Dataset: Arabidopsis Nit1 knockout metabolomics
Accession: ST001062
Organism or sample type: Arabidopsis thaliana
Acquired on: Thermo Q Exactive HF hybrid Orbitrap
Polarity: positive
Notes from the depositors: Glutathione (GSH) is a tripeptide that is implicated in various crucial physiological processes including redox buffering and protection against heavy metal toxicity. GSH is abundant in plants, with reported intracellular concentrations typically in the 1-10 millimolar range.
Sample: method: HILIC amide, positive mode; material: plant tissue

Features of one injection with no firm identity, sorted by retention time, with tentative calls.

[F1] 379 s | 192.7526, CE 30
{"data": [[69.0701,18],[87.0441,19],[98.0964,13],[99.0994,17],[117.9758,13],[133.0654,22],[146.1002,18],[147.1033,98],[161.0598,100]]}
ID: No formula scored well. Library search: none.

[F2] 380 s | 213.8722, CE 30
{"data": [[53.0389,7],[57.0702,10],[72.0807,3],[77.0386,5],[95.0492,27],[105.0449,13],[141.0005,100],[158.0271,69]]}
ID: No formula scored well. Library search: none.

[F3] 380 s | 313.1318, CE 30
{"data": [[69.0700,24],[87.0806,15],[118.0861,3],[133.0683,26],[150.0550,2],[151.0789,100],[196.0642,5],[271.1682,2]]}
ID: Ion C12H25O7S+, likely [M+H]+ of C12H24O7S; structure open.
Structure candidates for C12H24O7S [M+H]+, most likely first: C[S+]([O-])CCCCCOC1OC(CO)C(O)C(O)C1O (in silico) 0.14; none of these 0.86
Peak assignments: 151.0789 C6H15O2S+; 133.0683 C6H13OS+; 87.0806 C5H11O+; 69.0700 C5H9+

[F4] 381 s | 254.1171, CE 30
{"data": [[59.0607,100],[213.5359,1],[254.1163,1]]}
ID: Tentative composition C8H20N3O4S+. This scan alone may not settle the call.
Peak assignments: 254.1163 C8H20N3O4S+ (precursor); 59.0607 C2H7N2+

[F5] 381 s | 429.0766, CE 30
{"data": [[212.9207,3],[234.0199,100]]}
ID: Tentative composition C12H26KN2O8S2+. This ion alone may not settle the call.
Peak assignments: 234.0199 C6H13KNO4S+

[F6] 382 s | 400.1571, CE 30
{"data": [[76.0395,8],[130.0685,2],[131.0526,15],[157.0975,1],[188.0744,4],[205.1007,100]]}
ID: Small ions: 76.0395 C2H6NO2+. No formula scored well. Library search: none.

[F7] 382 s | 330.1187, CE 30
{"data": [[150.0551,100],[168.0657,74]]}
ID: Ion C14H20NO8+, likely [M+H]+ of C14H19NO8; structure open.
Peak assignments: 168.0657 C8H10NO3+; 150.0551 C8H8NO2+

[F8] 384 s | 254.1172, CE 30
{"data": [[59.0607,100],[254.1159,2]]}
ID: Tentative composition C8H20N3O4S+. This scan alone may not settle the call.
Peak assignments: 254.1159 C8H20N3O4S+ (precursor); 59.0607 C2H7N2+

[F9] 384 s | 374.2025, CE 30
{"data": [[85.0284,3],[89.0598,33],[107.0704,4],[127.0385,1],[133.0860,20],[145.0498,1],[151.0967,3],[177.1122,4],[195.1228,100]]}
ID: Tentatively OCCOCCOCCOCCOC1OC(CO)C(O)C(O)C1O or a related isomer (C14H28O10, [M+NH4]+).
Structure candidates for C14H28O10 [M+NH4]+, most likely first: OCCOCCOCCOCCOC1OC(CO)C(O)C(O)C1O 0.69; none of these 0.31
Peak assignments: 195.1228 C8H19O5+; 133.0860 C6H13O3+; 89.0598 C4H9O2+

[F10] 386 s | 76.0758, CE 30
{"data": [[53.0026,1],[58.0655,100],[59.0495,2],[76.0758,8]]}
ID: [M+H]+ of C3H9NO, probably 1-Amino-2-propanol, CC(O)CN.
Structure candidates for C3H9NO [M+H]+, most likely first: 1-Amino-2-propanol, CC(O)CN 0.73; 3-Amino-1-propanol, NCCCO 0.08; Alaninol, CC(N)CO 0.06; none of these 0.13
Peak assignments: 76.0758 C3H10NO+ (precursor); 58.0655 C3H8N+ (H2O lost)

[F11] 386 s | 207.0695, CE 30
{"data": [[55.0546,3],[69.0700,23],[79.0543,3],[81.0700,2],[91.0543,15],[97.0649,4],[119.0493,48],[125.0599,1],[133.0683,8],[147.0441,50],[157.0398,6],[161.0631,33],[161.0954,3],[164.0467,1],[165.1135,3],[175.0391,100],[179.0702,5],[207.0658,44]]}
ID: Precursor loses CH2O2 to 161.0631. Small ions: 91.0543 C7H7+, 69.0700 C5H9+. No formula scored well. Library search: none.

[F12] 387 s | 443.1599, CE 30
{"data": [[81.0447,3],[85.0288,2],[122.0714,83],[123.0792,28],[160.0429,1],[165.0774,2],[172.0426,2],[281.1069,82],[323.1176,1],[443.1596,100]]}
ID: Tentative composition C18H27N4O7S+.
Structure candidates for C18H26N4O7S [M+H]+, most likely first: Cc1ncc(Cn2c(C)c(CCOC3OC(CO)C(O)C(O)C3O)sc2=O)c(N)n1 (in silico) 0.17; none of these 0.83
Peak assignments: 443.1596 C18H27N4O7S+ (precursor); 281.1069 C12H17N4O2S+; 123.0792 C6H9N3+•; 122.0714 C6H8N3+

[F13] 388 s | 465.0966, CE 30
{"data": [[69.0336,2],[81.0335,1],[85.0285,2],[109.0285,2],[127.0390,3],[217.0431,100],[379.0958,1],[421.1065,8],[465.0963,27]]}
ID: Tentatively Hydroxycamalexin-#1 O-Malonylhexoside, O=C(O)CC(=O)OCC1OC(Oc2ccc3[nH]cc(-c4nccs4)c3c2)C(O)C(O)C1O or a related isomer (C20H20N2O9S, [M+H]+).
Structure candidates for C20H20N2O9S [M+H]+, most likely first: Hydroxycamalexin-#1 O-Malonylhexoside, O=C(O)CC(=O)OCC1OC(Oc2ccc3[nH]cc(-c4nccs4)c3c2)C(O)C(O)C1O 0.66; O=C(O)CC(=O)OCC1OC(Oc2cccc3[nH]cc(-c4nccs4)c23)C(O)C(O)C1O (in silico) 0.03; none of these 0.31
Peak assignments: 465.0963 C20H21N2O9S+ (precursor); 421.1065 C19H21N2O7S+ (CO2 lost); 217.0431 C11H9N2OS+

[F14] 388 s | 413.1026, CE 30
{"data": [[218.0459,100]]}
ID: Tentatively MES, O=S(=O)(O)CCN1CCOCC1 or a related isomer (C6H13NO4S, [2M+Na]+). This ion alone may not settle the call.

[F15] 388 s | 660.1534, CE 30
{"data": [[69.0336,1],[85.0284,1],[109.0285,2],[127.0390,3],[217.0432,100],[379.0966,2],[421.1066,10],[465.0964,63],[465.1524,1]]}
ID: Formula candidates: C23H35NO19P+ (score 0.11, explains 100%). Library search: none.

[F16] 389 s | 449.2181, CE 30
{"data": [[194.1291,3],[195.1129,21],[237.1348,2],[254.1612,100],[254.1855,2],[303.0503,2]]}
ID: No formula scored well. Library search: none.

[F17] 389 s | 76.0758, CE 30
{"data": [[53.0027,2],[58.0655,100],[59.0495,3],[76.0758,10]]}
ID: [M+H]+ of C3H9NO, probably 1-Amino-2-propanol, CC(O)CN.
Structure candidates for C3H9NO [M+H]+, most likely first: 1-Amino-2-propanol, CC(O)CN 0.73; 3-Amino-1-propanol, NCCCO 0.08; Alaninol, CC(N)CO 0.06; none of these 0.13
Peak assignments: 76.0758 C3H10NO+ (precursor); 58.0655 C3H8N+ (H2O lost)

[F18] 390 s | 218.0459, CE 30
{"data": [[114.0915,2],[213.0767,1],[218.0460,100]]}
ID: Likely MES, O=S(=O)(O)CCN1CCOCC1 or a close isomer (C6H13NO4S, [M+Na]+). This scan alone may not settle the call.
Structure candidates for C6H13NO4S [M+Na]+, most likely first: MES, O=S(=O)(O)CCN1CCOCC1 0.16; none of these 0.84
Peak assignments: 218.0460 C6H13NNaO4S+ (precursor); 114.0915 C6H12NO+

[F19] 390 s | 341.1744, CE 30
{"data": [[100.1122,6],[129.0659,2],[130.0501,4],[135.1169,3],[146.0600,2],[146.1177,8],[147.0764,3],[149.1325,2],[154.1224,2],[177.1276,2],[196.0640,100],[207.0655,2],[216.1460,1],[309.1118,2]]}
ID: Small ions: 146.1177 C7H16NO2+, 100.1122 C6H14N+. No formula scored well. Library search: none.

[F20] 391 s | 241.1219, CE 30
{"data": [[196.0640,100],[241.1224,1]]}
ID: Composition C8H21N2O4S+; not identified further. This scan alone may not settle the call.
Peak assignments: 241.1224 C8H21N2O4S+ (precursor); 196.0640 C6H14NO4S+ (C2H7N lost)

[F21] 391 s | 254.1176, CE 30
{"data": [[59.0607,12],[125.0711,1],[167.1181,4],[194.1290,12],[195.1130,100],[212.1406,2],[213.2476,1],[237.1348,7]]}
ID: Tentative composition C8H20N3O4S+. This scan alone may not settle the call. The spectrum may be mixed.

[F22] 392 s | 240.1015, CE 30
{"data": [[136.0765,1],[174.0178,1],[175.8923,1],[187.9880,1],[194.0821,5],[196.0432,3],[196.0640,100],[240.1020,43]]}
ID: Formula candidates: C7H18N3O4S+ (score 0.13, explains 55%). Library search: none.

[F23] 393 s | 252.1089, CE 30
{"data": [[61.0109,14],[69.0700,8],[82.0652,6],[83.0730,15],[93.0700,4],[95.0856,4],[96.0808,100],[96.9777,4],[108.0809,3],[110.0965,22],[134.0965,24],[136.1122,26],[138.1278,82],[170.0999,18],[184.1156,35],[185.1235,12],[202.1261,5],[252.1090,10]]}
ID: Tentative composition C10H22NO2S2+. This ion alone may not settle the call.
Peak assignments: 252.1090 C10H22NO2S2+ (precursor); 202.1261 C10H20NOS+ (H2OS lost); 184.1156 C10H18NS+ (H4O2S lost); 170.0999 C9H16NS+ (CH6O2S lost); 138.1278 C9H16N+; 136.1122 C9H14N+; 134.0965 C9H12N+; 110.0965 C7H12N+; 96.0808 C6H10N+; 95.0856 C7H11+; 93.0700 C7H9+; 82.0652 C5H8N+; 69.0700 C5H9+; 61.0109 C2H5S+

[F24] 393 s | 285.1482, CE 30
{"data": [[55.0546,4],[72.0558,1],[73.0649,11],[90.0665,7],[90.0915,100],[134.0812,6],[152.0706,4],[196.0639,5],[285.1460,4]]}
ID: Small ions: 134.0812 C5H12NO3+, 90.0915 C4H12NO+, 73.0649 C4H9O+. Formula candidates: C10H25N2O5S+ (score 0.37, explains 85%). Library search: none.

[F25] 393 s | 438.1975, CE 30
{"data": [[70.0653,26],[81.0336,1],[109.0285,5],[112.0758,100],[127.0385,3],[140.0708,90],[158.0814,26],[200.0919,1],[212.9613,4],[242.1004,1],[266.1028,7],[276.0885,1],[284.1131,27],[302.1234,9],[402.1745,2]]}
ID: Ion C18H32NO11+, likely [M+H]+ of C18H31NO11; structure open.
Peak assignments: 302.1234 C13H20NO7+; 158.0814 C7H12NO3+; 140.0708 C7H10NO2+; 112.0758 C6H10NO+; 109.0285 C6H5O2+; 70.0653 C4H8N+
